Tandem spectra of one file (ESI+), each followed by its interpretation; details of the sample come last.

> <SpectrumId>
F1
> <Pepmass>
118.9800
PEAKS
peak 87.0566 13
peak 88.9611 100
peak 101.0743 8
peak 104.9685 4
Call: Reads as inorganic or metal-containing ion. This scan alone may not settle the call. It comes off at 0.4 min.

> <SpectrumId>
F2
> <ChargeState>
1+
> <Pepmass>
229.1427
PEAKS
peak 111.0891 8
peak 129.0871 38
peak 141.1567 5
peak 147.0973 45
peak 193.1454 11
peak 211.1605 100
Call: Ion formula probably C12H21O4+. This scan alone may not settle the call. Some main peaks are unassigned, so the spectrum may be mixed. It comes off at 0.7 min.

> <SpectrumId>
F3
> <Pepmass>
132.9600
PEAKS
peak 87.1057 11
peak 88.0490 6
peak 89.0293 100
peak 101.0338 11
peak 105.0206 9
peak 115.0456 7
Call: Reads as inorganic or metal-containing ion. This scan alone may not settle the call. It comes off at 0.7 min.

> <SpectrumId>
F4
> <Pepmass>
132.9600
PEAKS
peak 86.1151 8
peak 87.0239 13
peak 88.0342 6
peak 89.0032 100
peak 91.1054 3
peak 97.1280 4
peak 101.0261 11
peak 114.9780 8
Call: Reads as inorganic or metal-containing ion. This scan alone may not settle the call. It comes off at 1.0 min.

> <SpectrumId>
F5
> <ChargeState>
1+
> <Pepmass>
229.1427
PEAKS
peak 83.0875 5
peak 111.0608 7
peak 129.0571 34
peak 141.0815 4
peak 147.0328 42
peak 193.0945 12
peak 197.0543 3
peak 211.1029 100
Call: Ion formula probably C12H21O4+. This scan alone may not settle the call. Some main peaks are unassigned, so the spectrum may be mixed. It comes off at 1.1 min.

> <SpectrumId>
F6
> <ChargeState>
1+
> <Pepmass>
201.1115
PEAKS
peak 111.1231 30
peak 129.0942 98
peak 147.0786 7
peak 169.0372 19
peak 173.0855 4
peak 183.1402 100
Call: Ion formula probably C10H17O4+. This scan alone may not settle the call. Some main peaks are unassigned, so the spectrum may be mixed. It comes off at 1.1 min.

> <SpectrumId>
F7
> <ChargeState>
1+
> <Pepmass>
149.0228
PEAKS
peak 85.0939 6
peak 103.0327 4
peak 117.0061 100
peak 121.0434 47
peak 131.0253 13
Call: Ion formula probably C8H5O3+. This scan alone may not settle the call. Some main peaks are unassigned, so the spectrum may be mixed. It comes off at 1.4 min.

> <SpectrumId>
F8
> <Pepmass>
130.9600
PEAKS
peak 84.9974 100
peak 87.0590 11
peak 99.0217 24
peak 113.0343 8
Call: Reads as inorganic or metal-containing ion. This scan alone may not settle the call. It comes off at 1.4 min.

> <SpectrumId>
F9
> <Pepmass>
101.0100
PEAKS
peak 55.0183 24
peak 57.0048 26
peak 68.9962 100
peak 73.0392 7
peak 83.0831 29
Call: Reads as inorganic or metal-containing ion. This scan alone may not settle the call. It comes off at 1.4 min.

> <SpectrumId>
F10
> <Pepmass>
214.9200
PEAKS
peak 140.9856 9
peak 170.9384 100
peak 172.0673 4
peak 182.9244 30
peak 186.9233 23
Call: Reads as inorganic or metal-containing ion. It comes off at 1.6 min.

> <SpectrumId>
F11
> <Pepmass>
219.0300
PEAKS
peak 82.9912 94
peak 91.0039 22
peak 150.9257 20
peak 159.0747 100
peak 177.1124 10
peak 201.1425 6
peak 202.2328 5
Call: Reads as inorganic or metal-containing ion. This scan alone may not settle the call. It comes off at 1.8 min.

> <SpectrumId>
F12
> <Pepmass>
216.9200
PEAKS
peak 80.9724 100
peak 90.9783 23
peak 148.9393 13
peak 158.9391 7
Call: Reads as inorganic or metal-containing ion. This scan alone may not settle the call. It comes off at 1.8 min.

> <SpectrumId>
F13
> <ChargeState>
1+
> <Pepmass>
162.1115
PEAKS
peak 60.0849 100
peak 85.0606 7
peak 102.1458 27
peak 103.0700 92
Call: Ion formula probably C7H16NO3+. Some main peaks are unassigned, so the spectrum may be mixed. It comes off at 1.8 min.

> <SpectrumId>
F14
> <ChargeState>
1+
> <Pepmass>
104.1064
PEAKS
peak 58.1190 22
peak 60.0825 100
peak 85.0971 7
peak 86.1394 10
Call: Ion formula probably C5H14NO+. Some main peaks are unassigned, so the spectrum may be mixed. It comes off at 1.8 min.

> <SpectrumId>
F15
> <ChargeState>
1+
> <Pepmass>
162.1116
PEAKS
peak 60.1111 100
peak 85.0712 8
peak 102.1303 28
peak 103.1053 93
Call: Ion formula probably C7H16NO3+. Some main peaks are unassigned, so the spectrum may be mixed. It comes off at 1.9 min.

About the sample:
Organism: Homo sapiens
Instrument: LTQ Orbitrap Velos (Thermo Scientific)
Sample metadata: material: maternal plasma
Project: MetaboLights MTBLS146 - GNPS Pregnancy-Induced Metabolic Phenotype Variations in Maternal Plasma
Tags: Homo sapiens
